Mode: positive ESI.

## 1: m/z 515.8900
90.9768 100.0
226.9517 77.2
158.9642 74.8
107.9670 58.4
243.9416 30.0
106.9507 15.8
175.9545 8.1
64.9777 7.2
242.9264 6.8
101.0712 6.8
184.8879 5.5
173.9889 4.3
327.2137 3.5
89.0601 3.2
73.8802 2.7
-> Likely inorganic or metal-containing ion. RT 7.7 min.

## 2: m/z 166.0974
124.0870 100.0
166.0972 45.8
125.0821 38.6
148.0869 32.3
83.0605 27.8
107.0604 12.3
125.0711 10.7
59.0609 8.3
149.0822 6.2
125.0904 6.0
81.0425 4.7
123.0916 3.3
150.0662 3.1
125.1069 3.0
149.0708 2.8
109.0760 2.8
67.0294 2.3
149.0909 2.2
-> Likely formula C8H11N3O ([M+H]+, ion C8H12N3O+). RT 7.7 min.
Peak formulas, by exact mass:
- m/z 166.0972 precursor
- m/z 148.0869 C8H10N3+ loss of H2O
- m/z 125.0711 C6H9N2O+ loss of C2H3N
- m/z 124.0870 C6H10N3+ loss of C2H2O
- m/z 107.0604 C6H7N2+ loss of C2H5NO
- m/z 83.0605 C4H7N2+ loss of C4H5NO
- m/z 59.0609 C2H7N2+ loss of C6H5NO
Structure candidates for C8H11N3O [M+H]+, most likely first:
- 9% N-(2,5-dimethylpyrimidin-4-yl)acetamide, CC(=O)Nc1nc(C)ncc1C (in silico)
- 4% CC(=O)Nc1cnc(C)nc1C (in silico)
- 4% CC(=O)Nc1nc(C)cnc1C (in silico)
- 83% not listed

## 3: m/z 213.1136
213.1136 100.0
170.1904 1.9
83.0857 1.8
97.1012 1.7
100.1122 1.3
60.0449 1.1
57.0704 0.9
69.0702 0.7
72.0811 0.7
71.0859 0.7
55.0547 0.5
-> Ion formula C12H13N4+; adduct and structure open. This ion alone may not settle the call. RT 7.7 min.

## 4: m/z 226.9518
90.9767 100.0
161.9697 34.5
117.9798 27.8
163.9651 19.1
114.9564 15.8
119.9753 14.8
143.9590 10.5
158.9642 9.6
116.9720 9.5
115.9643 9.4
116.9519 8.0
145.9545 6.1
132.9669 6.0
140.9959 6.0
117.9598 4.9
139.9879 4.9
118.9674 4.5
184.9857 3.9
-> Likely inorganic or metal-containing ion. RT 7.7 min.

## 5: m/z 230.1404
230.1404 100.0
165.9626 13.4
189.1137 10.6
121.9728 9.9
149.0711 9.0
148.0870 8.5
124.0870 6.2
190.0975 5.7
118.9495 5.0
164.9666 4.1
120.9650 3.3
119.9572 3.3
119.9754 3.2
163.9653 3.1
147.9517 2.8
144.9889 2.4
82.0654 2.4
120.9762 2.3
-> Best ion formula, uncertain: C12H16N5+. RT 7.7 min.

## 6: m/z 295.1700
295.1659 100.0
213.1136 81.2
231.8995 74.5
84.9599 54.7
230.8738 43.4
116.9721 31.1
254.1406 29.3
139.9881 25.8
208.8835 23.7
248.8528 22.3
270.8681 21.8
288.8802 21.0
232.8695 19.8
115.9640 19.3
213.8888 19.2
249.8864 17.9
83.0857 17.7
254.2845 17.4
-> By mass alone: 83.0857 C6H11+. RT 7.7 min.

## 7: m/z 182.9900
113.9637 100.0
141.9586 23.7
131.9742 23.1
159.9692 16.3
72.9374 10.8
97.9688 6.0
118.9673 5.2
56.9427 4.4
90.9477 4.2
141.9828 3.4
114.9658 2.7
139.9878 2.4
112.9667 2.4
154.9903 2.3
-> Likely inorganic or metal-containing ion. RT 7.7 min.

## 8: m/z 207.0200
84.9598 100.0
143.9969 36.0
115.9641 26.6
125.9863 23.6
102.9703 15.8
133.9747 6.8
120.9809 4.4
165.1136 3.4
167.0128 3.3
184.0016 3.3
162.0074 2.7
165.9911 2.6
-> Likely inorganic or metal-containing ion. RT 7.7 min.

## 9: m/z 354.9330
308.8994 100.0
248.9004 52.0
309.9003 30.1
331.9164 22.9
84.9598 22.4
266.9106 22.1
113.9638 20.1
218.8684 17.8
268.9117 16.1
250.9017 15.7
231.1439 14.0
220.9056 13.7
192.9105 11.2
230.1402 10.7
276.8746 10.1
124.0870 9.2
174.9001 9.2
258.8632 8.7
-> Likely inorganic or metal-containing ion. RT 7.8 min.

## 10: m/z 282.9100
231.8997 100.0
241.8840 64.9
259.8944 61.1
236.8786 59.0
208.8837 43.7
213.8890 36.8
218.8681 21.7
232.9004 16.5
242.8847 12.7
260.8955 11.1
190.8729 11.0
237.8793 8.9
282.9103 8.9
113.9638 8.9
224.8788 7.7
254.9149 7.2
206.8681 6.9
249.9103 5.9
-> Likely inorganic or metal-containing ion. RT 7.8 min.

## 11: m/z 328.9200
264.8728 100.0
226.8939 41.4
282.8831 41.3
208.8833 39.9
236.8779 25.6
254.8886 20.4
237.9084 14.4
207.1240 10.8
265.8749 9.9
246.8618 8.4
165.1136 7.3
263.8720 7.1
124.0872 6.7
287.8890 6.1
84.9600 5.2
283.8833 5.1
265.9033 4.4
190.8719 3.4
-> Likely inorganic or metal-containing ion. RT 7.8 min.

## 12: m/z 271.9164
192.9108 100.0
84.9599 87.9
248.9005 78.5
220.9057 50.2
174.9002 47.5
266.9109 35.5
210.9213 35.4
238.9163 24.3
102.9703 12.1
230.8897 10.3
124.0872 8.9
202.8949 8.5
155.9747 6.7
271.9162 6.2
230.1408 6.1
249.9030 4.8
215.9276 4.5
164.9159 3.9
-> Likely inorganic or metal-containing ion. RT 7.8 min.

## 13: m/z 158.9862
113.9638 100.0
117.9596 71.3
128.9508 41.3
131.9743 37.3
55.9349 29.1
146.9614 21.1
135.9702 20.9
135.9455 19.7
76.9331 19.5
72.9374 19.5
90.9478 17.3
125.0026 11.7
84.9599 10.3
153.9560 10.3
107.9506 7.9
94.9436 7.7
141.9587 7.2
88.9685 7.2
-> Likely inorganic or metal-containing ion. RT 7.8 min.

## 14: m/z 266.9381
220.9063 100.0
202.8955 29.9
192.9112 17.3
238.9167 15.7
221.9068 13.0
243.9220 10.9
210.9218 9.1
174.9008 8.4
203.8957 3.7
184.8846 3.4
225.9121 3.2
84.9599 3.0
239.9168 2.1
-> Likely inorganic or metal-containing ion. RT 7.8 min.

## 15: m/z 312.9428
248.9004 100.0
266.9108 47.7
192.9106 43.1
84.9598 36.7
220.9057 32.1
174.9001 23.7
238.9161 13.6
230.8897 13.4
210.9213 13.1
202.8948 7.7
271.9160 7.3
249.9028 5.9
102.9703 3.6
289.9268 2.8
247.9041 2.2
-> Likely inorganic or metal-containing ion. RT 7.8 min.

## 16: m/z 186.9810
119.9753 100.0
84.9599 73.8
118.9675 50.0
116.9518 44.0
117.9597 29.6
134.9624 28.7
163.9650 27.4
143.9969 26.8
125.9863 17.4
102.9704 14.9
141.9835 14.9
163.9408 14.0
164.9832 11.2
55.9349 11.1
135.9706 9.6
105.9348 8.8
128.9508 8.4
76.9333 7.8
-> Likely inorganic or metal-containing ion. RT 7.8 min.

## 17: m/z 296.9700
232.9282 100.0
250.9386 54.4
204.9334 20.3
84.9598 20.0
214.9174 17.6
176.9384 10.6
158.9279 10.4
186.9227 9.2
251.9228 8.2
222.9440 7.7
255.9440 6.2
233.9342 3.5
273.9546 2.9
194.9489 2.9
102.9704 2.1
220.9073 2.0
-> Likely inorganic or metal-containing ion. RT 7.8 min.

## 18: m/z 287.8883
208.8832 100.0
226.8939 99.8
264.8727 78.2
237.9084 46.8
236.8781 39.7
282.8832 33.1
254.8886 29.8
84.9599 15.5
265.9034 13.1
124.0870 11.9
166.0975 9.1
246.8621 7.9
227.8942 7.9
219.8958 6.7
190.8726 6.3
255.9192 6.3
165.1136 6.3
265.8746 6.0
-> Likely inorganic or metal-containing ion. RT 7.8 min.

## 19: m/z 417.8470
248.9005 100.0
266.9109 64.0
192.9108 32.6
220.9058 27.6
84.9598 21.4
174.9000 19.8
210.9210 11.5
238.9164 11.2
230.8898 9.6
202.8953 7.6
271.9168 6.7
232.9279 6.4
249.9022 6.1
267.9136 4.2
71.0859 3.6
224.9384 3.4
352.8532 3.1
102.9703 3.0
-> Likely inorganic or metal-containing ion. RT 7.8 min.

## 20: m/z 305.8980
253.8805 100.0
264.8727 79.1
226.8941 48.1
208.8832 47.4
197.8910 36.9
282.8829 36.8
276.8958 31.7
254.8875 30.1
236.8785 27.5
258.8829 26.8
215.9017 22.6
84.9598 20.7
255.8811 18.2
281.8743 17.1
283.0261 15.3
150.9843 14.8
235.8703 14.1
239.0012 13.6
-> Likely inorganic or metal-containing ion. RT 7.8 min.

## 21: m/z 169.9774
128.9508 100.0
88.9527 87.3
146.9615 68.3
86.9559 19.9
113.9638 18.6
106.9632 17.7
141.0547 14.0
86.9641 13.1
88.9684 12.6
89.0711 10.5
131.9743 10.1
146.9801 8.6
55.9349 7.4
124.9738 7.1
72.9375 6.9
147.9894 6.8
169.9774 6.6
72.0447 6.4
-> Likely inorganic or metal-containing ion. RT 7.8 min.

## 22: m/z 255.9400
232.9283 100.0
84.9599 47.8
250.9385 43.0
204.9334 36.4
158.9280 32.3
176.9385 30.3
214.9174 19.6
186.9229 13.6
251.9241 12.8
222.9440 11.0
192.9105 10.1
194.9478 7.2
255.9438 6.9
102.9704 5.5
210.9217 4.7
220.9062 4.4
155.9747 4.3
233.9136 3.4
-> Likely inorganic or metal-containing ion. RT 7.8 min.

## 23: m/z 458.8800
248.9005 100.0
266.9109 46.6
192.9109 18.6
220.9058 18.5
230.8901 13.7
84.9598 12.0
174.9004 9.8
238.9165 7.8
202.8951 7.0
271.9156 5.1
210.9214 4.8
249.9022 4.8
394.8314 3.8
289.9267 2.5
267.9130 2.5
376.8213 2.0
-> Likely inorganic or metal-containing ion. RT 7.8 min.

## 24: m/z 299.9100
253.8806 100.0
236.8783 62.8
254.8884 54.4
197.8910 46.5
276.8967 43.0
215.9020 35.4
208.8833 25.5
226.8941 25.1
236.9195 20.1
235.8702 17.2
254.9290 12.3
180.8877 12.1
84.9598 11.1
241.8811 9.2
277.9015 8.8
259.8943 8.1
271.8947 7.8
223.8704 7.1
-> Likely inorganic or metal-containing ion. RT 7.8 min.

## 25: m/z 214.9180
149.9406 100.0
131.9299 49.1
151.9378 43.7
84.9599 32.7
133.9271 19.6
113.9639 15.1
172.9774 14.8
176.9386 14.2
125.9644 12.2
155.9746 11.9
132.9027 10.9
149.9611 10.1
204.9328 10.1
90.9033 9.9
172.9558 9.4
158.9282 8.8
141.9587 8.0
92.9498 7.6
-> Likely inorganic or metal-containing ion. RT 7.8 min.

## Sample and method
Organism or sample type: Homo sapiens
Mass spectrometer: Q Exactive
This injection: time: day 4; extract: ethanol-water (9:1); method: C18 reverse phase, positive ESI, Q Exactive; material: arm skin swab
Tags: SEED, untargeted metabolomics, fecal
Accession: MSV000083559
